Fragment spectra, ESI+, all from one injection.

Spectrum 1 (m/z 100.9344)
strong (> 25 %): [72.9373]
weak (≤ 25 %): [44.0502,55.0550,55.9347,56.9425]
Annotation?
Formula: undetermined. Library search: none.

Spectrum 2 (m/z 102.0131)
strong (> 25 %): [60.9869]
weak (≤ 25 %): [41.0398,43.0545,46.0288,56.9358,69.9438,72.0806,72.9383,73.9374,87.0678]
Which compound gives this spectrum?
Likely inorganic or metal-containing ion. (p = 0.80).

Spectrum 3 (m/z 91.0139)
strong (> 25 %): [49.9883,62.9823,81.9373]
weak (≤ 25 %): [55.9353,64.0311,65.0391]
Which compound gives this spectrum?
Likely inorganic or metal-containing ion. (p = 0.80).

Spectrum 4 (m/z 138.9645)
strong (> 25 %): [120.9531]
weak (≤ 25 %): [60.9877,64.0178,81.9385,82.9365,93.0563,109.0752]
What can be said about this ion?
Likely inorganic or metal-containing ion. (p = 0.80).

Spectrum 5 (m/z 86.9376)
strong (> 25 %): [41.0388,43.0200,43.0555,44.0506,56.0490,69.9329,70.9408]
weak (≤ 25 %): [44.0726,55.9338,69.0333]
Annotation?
Formula: undetermined. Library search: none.

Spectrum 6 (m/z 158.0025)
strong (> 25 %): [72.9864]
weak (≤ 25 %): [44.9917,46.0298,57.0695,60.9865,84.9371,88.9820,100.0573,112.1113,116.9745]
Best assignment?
Likely inorganic or metal-containing ion. (p = 0.80).

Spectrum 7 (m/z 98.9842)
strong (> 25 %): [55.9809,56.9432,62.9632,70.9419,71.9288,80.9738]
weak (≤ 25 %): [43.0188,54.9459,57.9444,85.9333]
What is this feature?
Likely inorganic or metal-containing ion. (p = 0.80).

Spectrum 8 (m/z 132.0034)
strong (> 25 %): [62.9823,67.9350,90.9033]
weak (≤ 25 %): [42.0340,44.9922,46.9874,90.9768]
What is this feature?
Likely inorganic or metal-containing ion. (p = 0.80).

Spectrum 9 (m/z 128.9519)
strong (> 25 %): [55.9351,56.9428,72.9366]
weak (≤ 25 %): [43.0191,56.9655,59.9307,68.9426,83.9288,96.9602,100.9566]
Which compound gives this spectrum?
Likely inorganic or metal-containing ion. (p = 0.80).

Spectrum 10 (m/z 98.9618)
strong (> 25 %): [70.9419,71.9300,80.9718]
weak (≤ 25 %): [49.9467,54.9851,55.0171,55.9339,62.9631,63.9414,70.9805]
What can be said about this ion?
Likely inorganic or metal-containing ion. (p = 0.80).

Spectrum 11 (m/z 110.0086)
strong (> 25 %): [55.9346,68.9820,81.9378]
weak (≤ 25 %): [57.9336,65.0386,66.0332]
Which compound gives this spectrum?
Likely inorganic or metal-containing ion. (p = 0.80).

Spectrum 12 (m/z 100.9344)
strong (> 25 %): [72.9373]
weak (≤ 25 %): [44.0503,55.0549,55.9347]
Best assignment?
Formula: undetermined. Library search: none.

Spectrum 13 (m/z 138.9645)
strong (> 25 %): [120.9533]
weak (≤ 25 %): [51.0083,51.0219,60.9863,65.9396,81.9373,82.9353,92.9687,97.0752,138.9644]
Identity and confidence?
Likely inorganic or metal-containing ion. (p = 0.80).

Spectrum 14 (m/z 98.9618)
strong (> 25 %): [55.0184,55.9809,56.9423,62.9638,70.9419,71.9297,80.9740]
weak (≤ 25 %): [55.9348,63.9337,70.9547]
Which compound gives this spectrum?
Likely inorganic or metal-containing ion. (p = 0.80).

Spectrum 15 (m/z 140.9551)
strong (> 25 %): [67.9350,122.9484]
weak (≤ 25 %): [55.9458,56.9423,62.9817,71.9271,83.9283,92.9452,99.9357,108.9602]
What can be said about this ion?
Likely inorganic or metal-containing ion. (p = 0.80).

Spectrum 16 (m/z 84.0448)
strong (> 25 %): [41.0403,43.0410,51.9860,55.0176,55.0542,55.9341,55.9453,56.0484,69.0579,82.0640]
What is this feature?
Tentative composition C4H6NO+. The call may need more than this one scan. Much of the strong signal is not assigned to this ion.

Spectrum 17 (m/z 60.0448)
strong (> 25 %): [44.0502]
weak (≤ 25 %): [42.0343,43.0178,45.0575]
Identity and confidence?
Composition C2H6NO+; not identified further.

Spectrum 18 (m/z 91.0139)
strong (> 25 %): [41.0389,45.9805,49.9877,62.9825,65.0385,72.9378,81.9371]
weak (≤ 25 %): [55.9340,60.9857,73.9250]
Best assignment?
Likely inorganic or metal-containing ion. (p = 0.80).

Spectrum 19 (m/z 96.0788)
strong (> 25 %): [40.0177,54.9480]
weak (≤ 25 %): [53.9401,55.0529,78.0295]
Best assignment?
Fragments with one fitting formula: 55.0529 C4H7+, 40.0177 C2H2N+. Formula: undetermined. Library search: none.

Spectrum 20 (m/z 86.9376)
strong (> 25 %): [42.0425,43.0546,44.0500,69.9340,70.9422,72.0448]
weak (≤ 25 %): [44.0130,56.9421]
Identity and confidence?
Formula: undetermined. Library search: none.

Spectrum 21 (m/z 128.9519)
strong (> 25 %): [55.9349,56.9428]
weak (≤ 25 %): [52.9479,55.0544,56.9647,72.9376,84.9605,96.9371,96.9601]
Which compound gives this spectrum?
Likely inorganic or metal-containing ion. (p = 0.80).

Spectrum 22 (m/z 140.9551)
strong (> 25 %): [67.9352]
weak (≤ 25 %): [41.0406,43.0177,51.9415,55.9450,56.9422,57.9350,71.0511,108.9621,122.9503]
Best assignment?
Likely inorganic or metal-containing ion. (p = 0.80).

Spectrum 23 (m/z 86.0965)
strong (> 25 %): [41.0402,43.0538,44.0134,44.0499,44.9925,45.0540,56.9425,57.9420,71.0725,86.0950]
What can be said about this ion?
C5H12N+; most likely C5H11N as [M+H]+. No structure assigned. Much of the strong signal is not assigned to this ion.

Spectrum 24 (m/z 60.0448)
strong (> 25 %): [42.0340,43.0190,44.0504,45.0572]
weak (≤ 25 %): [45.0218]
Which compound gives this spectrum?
Composition C2H6NO+; not identified further.

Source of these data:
Organism: Homo sapiens
Acquired on: 6545 Q-TOF LC/MS
Project: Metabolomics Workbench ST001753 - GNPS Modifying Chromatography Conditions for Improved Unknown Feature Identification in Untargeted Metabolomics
Tags: GNPS
